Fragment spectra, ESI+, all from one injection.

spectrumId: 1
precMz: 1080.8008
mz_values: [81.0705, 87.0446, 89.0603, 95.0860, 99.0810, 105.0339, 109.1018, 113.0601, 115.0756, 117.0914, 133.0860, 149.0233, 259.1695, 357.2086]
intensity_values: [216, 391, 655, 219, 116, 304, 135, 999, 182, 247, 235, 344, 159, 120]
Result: Small ions: 89.0603 C4H9O2+, 87.0446 C4H7O2+, 81.0705 C6H9+. Commonly read as 89.0603 (polyethylene glycol unit), though other structures fit. Formula: undetermined. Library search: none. Retention 44.2 min.

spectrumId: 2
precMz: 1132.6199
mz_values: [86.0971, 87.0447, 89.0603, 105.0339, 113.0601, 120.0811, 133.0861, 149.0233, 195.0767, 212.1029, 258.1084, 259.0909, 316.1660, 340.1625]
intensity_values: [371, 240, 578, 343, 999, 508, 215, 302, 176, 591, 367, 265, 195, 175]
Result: Small ions: 89.0603 C4H9O2+, 87.0447 C4H7O2+, 86.0971 C5H12N+. Commonly read as 89.0603 (polyethylene glycol unit), 86.0971 (leucine or isoleucine immonium), though other structures fit. Formula: undetermined. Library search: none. Retention 44.1 min.

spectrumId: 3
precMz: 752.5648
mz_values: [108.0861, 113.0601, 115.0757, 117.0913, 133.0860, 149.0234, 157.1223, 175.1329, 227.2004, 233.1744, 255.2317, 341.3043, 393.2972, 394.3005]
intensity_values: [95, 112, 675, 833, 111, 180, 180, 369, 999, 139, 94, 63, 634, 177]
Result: Ranked ion formulas (unconfirmed): C41H79NNaO9+ (94% of fragment height). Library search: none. Retention 43.9 min.

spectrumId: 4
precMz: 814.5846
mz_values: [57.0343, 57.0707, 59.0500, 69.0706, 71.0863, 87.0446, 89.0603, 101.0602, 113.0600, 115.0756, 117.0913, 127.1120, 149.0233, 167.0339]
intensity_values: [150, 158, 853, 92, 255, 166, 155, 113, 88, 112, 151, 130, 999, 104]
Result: Small ions: 89.0603 C4H9O2+, 87.0446 C4H7O2+, 71.0863 C5H11+, 69.0706 C5H9+, 59.0500 C3H7O+, 57.0707 C4H9+, 57.0343 C3H5O+. Commonly read as 89.0603 (polyethylene glycol unit), though other structures fit. Formula: undetermined. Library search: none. Retention 43.8 min.

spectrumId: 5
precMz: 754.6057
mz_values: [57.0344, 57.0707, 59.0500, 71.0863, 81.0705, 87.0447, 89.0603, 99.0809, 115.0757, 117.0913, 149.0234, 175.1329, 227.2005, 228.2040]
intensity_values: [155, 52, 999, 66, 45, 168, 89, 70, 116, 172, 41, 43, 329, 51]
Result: Small ions: 89.0603 C4H9O2+, 87.0447 C4H7O2+, 71.0863 C5H11+, 59.0500 C3H7O+, 57.0707 C4H9+, 57.0344 C3H5O+. Ranked ion formulas (unconfirmed): C40H84NO11+ (93% of fragment height); C44H85NO6P+ (93% of fragment height). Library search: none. Retention 43.8 min.

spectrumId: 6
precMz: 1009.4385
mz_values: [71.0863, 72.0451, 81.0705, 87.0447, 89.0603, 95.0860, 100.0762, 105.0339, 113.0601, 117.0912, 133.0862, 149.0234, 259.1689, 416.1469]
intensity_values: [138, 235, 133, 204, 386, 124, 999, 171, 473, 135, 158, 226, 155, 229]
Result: Small ions: 89.0603 C4H9O2+, 87.0447 C4H7O2+, 81.0705 C6H9+, 72.0451 C3H6NO+, 71.0863 C5H11+. Commonly read as 89.0603 (polyethylene glycol unit), though other structures fit. Formula: undetermined. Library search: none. Retention 43.9 min.

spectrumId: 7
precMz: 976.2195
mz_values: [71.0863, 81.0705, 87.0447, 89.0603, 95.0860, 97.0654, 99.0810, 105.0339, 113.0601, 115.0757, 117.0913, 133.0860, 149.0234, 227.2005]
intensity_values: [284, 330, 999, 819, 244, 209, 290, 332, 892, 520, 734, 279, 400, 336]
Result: Small ions: 89.0603 C4H9O2+, 87.0447 C4H7O2+, 81.0705 C6H9+, 71.0863 C5H11+. Commonly read as 89.0603 (polyethylene glycol unit), though other structures fit. Formula: undetermined. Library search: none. Retention 44.0 min.

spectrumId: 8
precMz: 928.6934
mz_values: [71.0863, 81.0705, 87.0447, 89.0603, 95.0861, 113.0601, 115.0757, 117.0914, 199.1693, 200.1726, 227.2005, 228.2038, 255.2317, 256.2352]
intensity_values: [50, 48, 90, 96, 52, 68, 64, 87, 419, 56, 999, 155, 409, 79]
assignment: ["C5H11+", "C6H9+", "C4H7O2+", "C4H9O2+", "C7H11+", "C6H9O2+", "C6H11O2+", "C6H13O2+", "C12H23O2+", null, "C14H27O2+", null, "C16H31O2+", null]
Result: Tentatively CCCCCCCCCCCC(=O)OCCOCCOCCOCCOCCOCCOCCOCCOCCOCCOCCOCCOC(=O)CCCCCCCCCCC or a related isomer (C48H94O15, [M+NH4]+). Class: Glycerolipids. Estimated probability 0.51. Retention 44.0 min.
Ranked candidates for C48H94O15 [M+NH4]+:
  51% CCCCCCCCCCCC(=O)OCCOCCOCCOCCOCCOCCOCCOCCOCCOCCOCCOCCOC(=O)CCCCCCCCCCC
  5% CCCCCCCCCCCCCC(=O)OCCOCCOCCOCCOCCOCCOCCOCCOCCOCCOCCOCCOC(=O)CCCCCCCCC (in silico)
  44% something else

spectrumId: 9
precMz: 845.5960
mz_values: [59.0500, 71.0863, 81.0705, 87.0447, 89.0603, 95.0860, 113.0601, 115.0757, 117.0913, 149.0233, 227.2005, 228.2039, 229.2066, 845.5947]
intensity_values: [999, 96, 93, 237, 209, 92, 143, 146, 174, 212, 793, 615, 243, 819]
assignment: ["C3H7O+", "C5H11+", "C6H9+", "C4H7O2+", null, "C7H11+", "C6H9O2+", "C6H11O2+", "C6H13O2+", null, "C14H27O2+", null, null, "precursor"]
Result: Tentative composition C44H86NaO13+. Another ion of the same compound would help confirm this. Estimated probability 0.52. Retention 44.2 min.

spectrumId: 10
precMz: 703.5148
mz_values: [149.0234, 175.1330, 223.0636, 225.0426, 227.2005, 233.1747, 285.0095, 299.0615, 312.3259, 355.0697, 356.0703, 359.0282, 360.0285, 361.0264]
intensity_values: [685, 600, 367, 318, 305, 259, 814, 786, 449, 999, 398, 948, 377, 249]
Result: Likely siloxane background ion. Estimated probability 0.95. Retention 44.1 min.

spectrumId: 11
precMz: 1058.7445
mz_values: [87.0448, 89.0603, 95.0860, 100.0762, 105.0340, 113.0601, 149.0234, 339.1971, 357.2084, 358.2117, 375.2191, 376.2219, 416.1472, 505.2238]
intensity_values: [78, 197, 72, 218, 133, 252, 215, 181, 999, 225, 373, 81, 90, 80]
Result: Small ions: 89.0603 C4H9O2+, 87.0448 C4H7O2+. Commonly read as 89.0603 (polyethylene glycol unit), though other structures fit. Formula: undetermined. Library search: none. Retention 43.8 min.

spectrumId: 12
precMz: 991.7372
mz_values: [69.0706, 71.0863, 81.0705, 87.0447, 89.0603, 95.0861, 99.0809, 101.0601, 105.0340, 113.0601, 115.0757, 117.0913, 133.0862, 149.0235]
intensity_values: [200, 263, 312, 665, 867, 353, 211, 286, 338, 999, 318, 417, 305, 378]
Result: Small ions: 89.0603 C4H9O2+, 87.0447 C4H7O2+, 81.0705 C6H9+, 71.0863 C5H11+, 69.0706 C5H9+. Commonly read as 89.0603 (polyethylene glycol unit), though other structures fit. Formula: undetermined. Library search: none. Retention 43.9 min.

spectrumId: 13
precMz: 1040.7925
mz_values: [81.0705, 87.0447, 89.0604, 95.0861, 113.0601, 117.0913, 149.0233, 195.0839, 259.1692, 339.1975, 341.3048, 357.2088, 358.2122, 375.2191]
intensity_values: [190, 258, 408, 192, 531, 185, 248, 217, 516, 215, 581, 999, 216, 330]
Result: Small ions: 89.0604 C4H9O2+, 87.0447 C4H7O2+, 81.0705 C6H9+. Commonly read as 89.0604 (polyethylene glycol unit), though other structures fit. Formula: undetermined. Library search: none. Retention 43.8 min.

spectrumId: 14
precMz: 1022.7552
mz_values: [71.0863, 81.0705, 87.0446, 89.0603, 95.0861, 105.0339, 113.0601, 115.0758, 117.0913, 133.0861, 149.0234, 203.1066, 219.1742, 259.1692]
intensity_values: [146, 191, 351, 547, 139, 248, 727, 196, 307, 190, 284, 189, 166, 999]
assignment: ["C5H11+", "C6H9+", "C4H7O2+", "C4H9O2+", "C7H11+", "C7H5O+", "C6H9O2+", "C6H11O2+", "C6H13O2+", null, null, "C13H15O2+", "C15H23O+", "C17H23O2+"]
Result: Tentative composition C51H108NO18+. The call may need more than this one scan. Estimated probability 0.58. Retention 43.9 min.

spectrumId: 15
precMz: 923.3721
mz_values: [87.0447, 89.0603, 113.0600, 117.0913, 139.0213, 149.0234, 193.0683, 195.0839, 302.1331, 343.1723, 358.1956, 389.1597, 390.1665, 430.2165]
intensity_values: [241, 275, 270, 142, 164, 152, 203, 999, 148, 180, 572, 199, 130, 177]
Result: Small ions: 89.0603 C4H9O2+, 87.0447 C4H7O2+. Commonly read as 89.0603 (polyethylene glycol unit), though other structures fit. Formula: undetermined. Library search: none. Retention 44.0 min.

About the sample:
Species: Theonella swinhoei
Instrument: Q Exactive
Study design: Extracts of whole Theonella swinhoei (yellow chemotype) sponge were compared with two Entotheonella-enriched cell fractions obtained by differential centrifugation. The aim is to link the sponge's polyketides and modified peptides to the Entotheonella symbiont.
Sample: strain: yellow chemotype
Dataset: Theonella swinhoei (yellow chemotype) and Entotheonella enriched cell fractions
